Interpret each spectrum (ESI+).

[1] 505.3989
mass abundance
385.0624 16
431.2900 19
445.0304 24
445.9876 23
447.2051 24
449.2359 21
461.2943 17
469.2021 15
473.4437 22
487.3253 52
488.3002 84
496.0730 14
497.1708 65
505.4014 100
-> Best ion formula, uncertain: C30H53N2O4+. This scan alone may not settle the call. Much of the strong signal is not assigned to this ion. Elutes at 16.7 min.

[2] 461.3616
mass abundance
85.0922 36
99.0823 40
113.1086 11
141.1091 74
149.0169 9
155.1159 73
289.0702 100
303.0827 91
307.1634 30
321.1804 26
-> Composition C29H49O4+; not identified further. This scan alone may not settle the call. Much of the strong signal is not assigned to this ion. Elutes at 16.7 min.

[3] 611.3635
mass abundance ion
443.1770 13 C28H28O3P+
499.2392 100 C32H36O3P+
555.3020 27 C36H44O3P+ loss of C4H8
611.3626 6 precursor
-> Best ion formula, uncertain: C40H52O3P+. Class: Benzene and substituted derivatives. Confidence 0.66. Elutes at 16.7 min.
Structure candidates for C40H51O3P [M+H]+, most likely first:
CC(C)(C)c1ccc(OP(Oc2ccc(-c3ccccc3)cc2)Oc2ccc(C(C)(C)C)cc2C(C)(C)C)c(C(C)(C)C)c1 (in silico): 0.10
not listed: 0.90

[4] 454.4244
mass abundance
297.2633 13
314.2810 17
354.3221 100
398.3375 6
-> Composition C28H56NO3+; not identified further. This scan alone may not settle the call. Much of the strong signal is not assigned to this ion. Elutes at 16.8 min.

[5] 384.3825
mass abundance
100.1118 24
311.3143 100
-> Composition C24H50NO2+; not identified further. This scan alone may not settle the call. Elutes at 16.8 min.

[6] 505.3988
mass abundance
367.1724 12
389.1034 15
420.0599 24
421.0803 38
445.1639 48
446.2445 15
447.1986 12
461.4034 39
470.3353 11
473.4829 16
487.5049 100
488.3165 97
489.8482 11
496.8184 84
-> Best ion formula, uncertain: C30H53N2O4+. This scan alone may not settle the call. Elutes at 16.9 min.

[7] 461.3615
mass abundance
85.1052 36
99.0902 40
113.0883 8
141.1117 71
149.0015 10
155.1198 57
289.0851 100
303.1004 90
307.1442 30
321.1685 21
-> Best ion formula, uncertain: C29H49O4+. This scan alone may not settle the call. Much of the strong signal is not assigned to this ion. Elutes at 16.9 min.

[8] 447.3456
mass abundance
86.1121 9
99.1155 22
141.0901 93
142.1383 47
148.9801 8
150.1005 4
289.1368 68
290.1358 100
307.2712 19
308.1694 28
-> Best ion formula, uncertain: C28H47O4+. This scan alone may not settle the call. Much of the strong signal is not assigned to this ion. Elutes at 17.0 min.

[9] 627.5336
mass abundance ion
91.0539 17 C7H7+
93.0696 10 C7H9+
95.0852 28 C7H11+
97.1008 10 C7H13+
105.0696 14 C8H9+
109.1010 17 C8H13+
119.0854 21 C9H11+
121.1010 9 C9H13+
123.1167 10 C9H15+
133.1011 17 C10H13+
203.1794 20 C15H23+
341.3048 100 C21H41O3+
395.3153 10 C24H43O4+
627.5341 40 precursor
-> Best ion formula, uncertain: C41H71O4+. Elutes at 17.1 min.

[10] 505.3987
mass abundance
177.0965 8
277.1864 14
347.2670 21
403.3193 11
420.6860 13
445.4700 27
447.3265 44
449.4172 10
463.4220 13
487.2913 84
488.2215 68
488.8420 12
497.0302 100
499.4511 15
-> Best ion formula, uncertain: C30H53N2O4+. This scan alone may not settle the call. Much of the strong signal is not assigned to this ion. Elutes at 17.2 min.

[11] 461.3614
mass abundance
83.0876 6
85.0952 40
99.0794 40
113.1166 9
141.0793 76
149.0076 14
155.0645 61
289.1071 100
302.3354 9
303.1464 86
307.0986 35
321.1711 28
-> Best ion formula, uncertain: C29H49O4+. This scan alone may not settle the call. Much of the strong signal is not assigned to this ion. Elutes at 17.3 min.

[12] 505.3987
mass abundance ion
102.0911 100 C5H12NO+
103.0944 23
123.1167 26 C9H15+
124.1201 14
-> Best ion formula, uncertain: C30H53N2O4+. This scan alone may not settle the call. Confidence 0.72. Elutes at 17.4 min.

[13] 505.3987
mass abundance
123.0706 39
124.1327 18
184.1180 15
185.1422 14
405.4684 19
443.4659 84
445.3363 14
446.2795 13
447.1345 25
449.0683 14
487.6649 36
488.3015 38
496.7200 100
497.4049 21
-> Best ion formula, uncertain: C30H53N2O4+. This scan alone may not settle the call. Elutes at 17.4 min.

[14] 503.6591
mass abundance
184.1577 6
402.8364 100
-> Reads as inorganic or metal-containing ion. Confidence 0.65. Elutes at 17.5 min.

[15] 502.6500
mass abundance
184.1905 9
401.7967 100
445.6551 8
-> Reads as inorganic or metal-containing ion. Confidence 0.65. Elutes at 17.6 min.

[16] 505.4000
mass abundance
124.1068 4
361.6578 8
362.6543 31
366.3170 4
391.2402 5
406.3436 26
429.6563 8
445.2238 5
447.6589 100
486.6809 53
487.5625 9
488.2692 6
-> Best ion formula, uncertain: C30H53N2O4+. This scan alone may not settle the call. Elutes at 17.6 min.

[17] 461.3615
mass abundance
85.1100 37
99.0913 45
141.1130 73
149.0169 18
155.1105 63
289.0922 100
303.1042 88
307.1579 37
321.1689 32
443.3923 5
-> Composition C29H49O4+; not identified further. This scan alone may not settle the call. Much of the strong signal is not assigned to this ion. Elutes at 17.6 min.

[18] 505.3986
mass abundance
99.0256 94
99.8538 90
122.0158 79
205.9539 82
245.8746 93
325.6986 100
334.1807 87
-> Best ion formula, uncertain: C30H53N2O4+. This scan alone may not settle the call. Elutes at 17.8 min.

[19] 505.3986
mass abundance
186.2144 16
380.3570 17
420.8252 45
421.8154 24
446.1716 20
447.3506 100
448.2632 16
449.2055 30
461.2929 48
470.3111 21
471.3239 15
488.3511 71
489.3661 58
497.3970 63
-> Best ion formula, uncertain: C30H53N2O4+. This scan alone may not settle the call. Much of the strong signal is not assigned to this ion. Elutes at 17.8 min.

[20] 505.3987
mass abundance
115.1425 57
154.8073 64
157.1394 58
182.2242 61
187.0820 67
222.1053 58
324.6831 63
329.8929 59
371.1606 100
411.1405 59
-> Best ion formula, uncertain: C30H53N2O4+. This scan alone may not settle the call. Elutes at 17.8 min.

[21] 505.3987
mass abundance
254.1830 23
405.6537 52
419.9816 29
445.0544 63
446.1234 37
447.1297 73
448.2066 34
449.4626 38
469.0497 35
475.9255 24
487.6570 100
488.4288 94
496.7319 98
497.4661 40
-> Best ion formula, uncertain: C30H53N2O4+. This scan alone may not settle the call. Elutes at 17.9 min.

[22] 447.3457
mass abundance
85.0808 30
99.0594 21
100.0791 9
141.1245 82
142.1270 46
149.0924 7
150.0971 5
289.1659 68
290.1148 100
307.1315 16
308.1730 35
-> Best ion formula, uncertain: C28H47O4+. This scan alone may not settle the call. Much of the strong signal is not assigned to this ion. Elutes at 17.9 min.

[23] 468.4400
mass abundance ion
102.0912 2 C5H12NO+
311.2946 6 C20H39O2+
328.3214 10 C20H42NO2+
368.3526 39 C23H46NO2+
369.3556 7
412.3790 2 C25H50NO3+ loss of C4H8
468.4413 100 precursor
-> [M+H]+ of C29H57NO3; a weak lead is CCCCCCCCCCCCCCCCCC(=O)OCCN1C(C)(C)CC(O)CC1(C)C or something close to it. Class: Fatty Acyls. Confidence 0.62. Elutes at 17.9 min.
Structure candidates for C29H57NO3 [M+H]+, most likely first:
CCCCCCCCCCCCCCCCCC(=O)OCCN1C(C)(C)CC(O)CC1(C)C: 0.62
not listed: 0.38

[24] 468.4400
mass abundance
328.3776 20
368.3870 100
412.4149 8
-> Best ion formula, uncertain: C29H58NO3+. Elutes at 17.9 min.

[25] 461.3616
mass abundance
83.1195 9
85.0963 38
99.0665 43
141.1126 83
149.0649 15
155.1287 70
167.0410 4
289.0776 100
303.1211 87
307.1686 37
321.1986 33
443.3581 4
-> Composition C29H49O4+; not identified further. This scan alone may not settle the call. Much of the strong signal is not assigned to this ion. Elutes at 18.0 min.

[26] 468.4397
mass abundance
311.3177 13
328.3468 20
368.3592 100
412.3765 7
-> Best ion formula, uncertain: C29H58NO3+. Much of the strong signal is not assigned to this ion. Elutes at 18.1 min.

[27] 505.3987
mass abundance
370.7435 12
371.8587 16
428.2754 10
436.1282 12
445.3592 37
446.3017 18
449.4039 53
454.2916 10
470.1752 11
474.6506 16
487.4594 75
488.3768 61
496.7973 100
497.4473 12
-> Best ion formula, uncertain: C30H53N2O4+. This scan alone may not settle the call. Elutes at 18.3 min.

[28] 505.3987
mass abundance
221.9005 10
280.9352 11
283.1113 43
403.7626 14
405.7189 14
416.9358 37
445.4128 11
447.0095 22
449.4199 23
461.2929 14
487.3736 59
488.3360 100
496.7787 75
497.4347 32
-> Best ion formula, uncertain: C30H53N2O4+. This scan alone may not settle the call. Elutes at 18.6 min.

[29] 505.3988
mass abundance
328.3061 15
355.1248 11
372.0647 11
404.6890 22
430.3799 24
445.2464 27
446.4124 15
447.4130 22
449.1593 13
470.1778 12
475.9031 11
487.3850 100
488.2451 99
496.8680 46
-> Best ion formula, uncertain: C30H53N2O4+. This scan alone may not settle the call. Elutes at 19.0 min.

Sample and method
Organism: Homo sapiens
MS platform: LTQ Velos ETD
Material: cerebrospinal fluid
Method: lipidomics LC-MS/MS positive mode
Clinical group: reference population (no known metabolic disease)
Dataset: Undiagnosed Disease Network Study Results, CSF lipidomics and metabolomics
